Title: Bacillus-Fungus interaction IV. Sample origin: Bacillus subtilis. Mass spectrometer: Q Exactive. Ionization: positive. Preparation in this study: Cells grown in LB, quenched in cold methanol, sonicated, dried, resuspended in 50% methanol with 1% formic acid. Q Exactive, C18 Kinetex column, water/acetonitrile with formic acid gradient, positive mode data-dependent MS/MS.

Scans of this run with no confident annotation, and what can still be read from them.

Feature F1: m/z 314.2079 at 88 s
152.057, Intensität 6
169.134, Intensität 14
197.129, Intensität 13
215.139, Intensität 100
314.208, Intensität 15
[M+H]+ of C15H27N3O4; probably Val-Pro-Val, CC(C)C(N)C(=O)N1CCCC1C(=O)NC(C(=O)O)C(C)C or a near isomer. Confidence 0.71.
Possible structures for C15H27N3O4 [M+H]+ (probability): Val-Pro-Val, CC(C)C(N)C(=O)N1CCCC1C(=O)NC(C(=O)O)C(C)C, p=71% | other, p=29%
Annotated peaks: 169.134 = C9H17N2O+ | 197.129 = C10H17N2O2+ | 215.139 = C10H19N2O3+ | 314.208 = precursor

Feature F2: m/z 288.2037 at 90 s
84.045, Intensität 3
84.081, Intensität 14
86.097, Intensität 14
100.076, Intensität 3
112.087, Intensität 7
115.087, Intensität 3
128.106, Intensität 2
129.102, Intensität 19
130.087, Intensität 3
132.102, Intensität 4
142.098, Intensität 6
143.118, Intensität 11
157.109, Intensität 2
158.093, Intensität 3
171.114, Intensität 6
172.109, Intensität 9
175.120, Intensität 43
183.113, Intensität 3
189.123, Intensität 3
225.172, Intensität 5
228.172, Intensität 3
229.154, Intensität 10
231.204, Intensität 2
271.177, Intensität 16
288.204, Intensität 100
Tentatively isoleucylarginine, CCC(C)C(N)C(=O)NC(CCCN=C(N)N)C(=O)O or a related isomer (C12H25N5O3, [M+H]+). Likely class: Carboxylic acids and derivatives. Confidence 0.50.
Annotated peaks: 84.045 = C4H6NO+ | 84.081 = C5H10N+ | 86.097 = C5H12N+ | 100.076 = C5H10NO+ | 112.087 = C5H10N3+ | 115.087 = C5H11N2O+ | 129.102 = C6H13N2O+ | 130.087 = C6H12NO2+ | 132.102 = C6H14NO2+ | 142.098 = C6H12N3O+ | 143.118 = C7H15N2O+ | 157.109 = C6H13N4O+ | 158.093 = C6H12N3O2+ | 171.114 = C8H15N2O2+ | 172.109 = C7H14N3O2+ | 175.120 = C6H15N4O2+ | 183.113 = C9H15N2O2+ | 189.123 = C8H17N2O3+ | 225.172 = C11H21N4O+ | 228.172 = C11H22N3O2+ | 271.177 = C12H23N4O3+ | 288.204 = precursor

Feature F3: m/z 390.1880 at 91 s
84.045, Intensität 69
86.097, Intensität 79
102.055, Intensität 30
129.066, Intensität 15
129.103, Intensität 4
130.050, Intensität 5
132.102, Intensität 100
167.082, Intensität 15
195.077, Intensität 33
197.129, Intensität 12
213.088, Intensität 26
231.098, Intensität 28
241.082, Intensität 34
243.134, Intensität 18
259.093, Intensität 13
Tentatively Glu-Glu-Leu, CC(C)CC(NC(=O)C(CCC(=O)O)NC(=O)C(N)CCC(=O)O)C(=O)O or a related isomer (C16H27N3O8, [M+H]+). Likely class: Polypeptides. Confidence 0.52.
Possible structures for C16H27N3O8 [M+H]+ (probability): Glu-Glu-Leu, CC(C)CC(NC(=O)C(CCC(=O)O)NC(=O)C(N)CCC(=O)O)C(=O)O, p=34% | Glu-Glu-Ile, CCC(C)C(NC(=O)C(CCC(=O)O)NC(=O)C(N)CCC(=O)O)C(=O)O, p=10% | other, p=56%
Annotated peaks: 84.045 = C4H6NO+ | 86.097 = C5H12N+ | 102.055 = C4H8NO2+ | 129.066 = C5H9N2O2+ | 129.103 = C6H13N2O+ | 130.050 = C5H8NO3+ | 132.102 = C6H14NO2+ | 167.082 = C8H11N2O2+ | 195.077 = C9H11N2O3+ | 197.129 = C10H17N2O2+ | 213.088 = C9H13N2O4+ | 231.098 = C9H15N2O5+ | 241.082 = C10H13N2O5+ | 243.134 = C11H19N2O4+ | 259.093 = C10H15N2O6+

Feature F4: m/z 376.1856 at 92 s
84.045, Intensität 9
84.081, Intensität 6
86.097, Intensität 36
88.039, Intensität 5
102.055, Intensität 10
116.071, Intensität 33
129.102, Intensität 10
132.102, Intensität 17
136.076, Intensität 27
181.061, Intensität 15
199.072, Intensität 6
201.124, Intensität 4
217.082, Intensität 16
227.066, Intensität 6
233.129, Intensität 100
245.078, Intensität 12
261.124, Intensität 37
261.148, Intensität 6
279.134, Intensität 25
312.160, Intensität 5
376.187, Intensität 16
Tentative composition C19H26N3O5+. This scan alone may not settle the call. Confidence 0.72.
Possible structures for C19H25N3O5 [M+H]+ (probability): Pro-Tyr-Pro, O=C(NC(Cc1ccc(O)cc1)C(=O)N1CCCC1C(=O)O)C1CCCN1, p=45% | other, p=55%
Annotated peaks: 84.045 = C4H6NO+ | 84.081 = C5H10N+ | 86.097 = C5H12N+ | 88.039 = C3H6NO2+ | 102.055 = C4H8NO2+ | 116.071 = C5H10NO2+ | 129.102 = C6H13N2O+ | 132.102 = C6H14NO2+ | 136.076 = C8H10NO+ | 181.061 = C8H9N2O3+ | 199.072 = C8H11N2O4+ | 201.124 = C9H17N2O3+ | 217.082 = C8H13N2O5+ | 227.066 = C9H11N2O5+ | 233.129 = C13H17N2O2+ | 261.124 = C14H17N2O3+ | 261.148 = C16H21O3+ | 279.134 = C14H19N2O4+ | 376.187 = precursor

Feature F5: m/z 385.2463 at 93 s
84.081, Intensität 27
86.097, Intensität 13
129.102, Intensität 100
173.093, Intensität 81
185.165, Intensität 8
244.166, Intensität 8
Likely formula C18H32N4O5 ([M+H]+, ion C18H33N4O5+). This scan alone may not settle the call. Confidence 0.81.
Possible structures for C18H32N4O5 [M+H]+ (probability): CC(C)CC(NC(=O)C(N)C(C)C)C(=O)N1CCCC1C(=O)NCC(=O)O, p=22% | CCC(C)C(NC(=O)C(N)C(C)C)C(=O)N1CCCC1C(=O)NCC(=O)O (in silico), p=6% | other, p=72%
Annotated peaks: 84.081 = C5H10N+ | 86.097 = C5H12N+ | 129.102 = C6H13N2O+ | 173.093 = C7H13N2O3+ | 185.165 = C10H21N2O+ | 244.166 = C11H22N3O3+

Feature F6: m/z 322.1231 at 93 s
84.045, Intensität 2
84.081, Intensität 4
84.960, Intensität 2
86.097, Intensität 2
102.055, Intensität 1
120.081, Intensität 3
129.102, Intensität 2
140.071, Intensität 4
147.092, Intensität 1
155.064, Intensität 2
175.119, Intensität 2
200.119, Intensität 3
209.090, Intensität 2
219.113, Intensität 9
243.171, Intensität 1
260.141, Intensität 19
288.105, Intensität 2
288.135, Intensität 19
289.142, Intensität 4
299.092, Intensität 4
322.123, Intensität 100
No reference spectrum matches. Ranked ion formulas (unconfirmed): C15H20N3O3S+ 0.11. Neutral losses: H2S to 288.135. Small ions: 147.092 C9H11N2+, 140.071 C7H10NO2+, 129.102 C6H13N2O+, 120.081 C8H10N+, 102.055 C4H8NO2+, 86.097 C5H12N+, 84.081 C5H10N+, 84.045 C4H6NO+.

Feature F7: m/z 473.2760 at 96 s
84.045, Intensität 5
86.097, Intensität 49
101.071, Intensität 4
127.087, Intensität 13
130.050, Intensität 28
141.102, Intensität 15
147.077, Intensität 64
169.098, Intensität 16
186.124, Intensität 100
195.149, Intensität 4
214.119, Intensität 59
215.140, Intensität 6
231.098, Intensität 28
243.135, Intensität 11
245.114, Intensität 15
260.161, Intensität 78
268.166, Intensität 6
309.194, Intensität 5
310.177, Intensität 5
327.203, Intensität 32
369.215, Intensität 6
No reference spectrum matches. Ranked ion formulas (unconfirmed): C25H37N4O5+ 0.13. Small ions: 169.098 C8H13N2O2+, 147.077 C5H11N2O3+, 141.102 C7H13N2O+, 130.050 C5H8NO3+, 127.087 C6H11N2O+, 86.097 C5H12N+, 84.045 C4H6NO+.

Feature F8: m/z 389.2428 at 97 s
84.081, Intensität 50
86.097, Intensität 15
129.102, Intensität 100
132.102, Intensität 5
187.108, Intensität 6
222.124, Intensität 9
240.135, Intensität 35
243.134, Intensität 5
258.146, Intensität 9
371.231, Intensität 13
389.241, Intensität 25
Tentative composition C22H33N2O4+. This scan alone may not settle the call. Confidence 0.65.
Annotated peaks: 84.081 = C5H10N+ | 86.097 = C5H12N+ | 129.102 = C6H13N2O+ | 132.102 = C6H14NO2+ | 187.108 = C8H15N2O3+ | 243.134 = C11H19N2O4+ | 389.241 = precursor
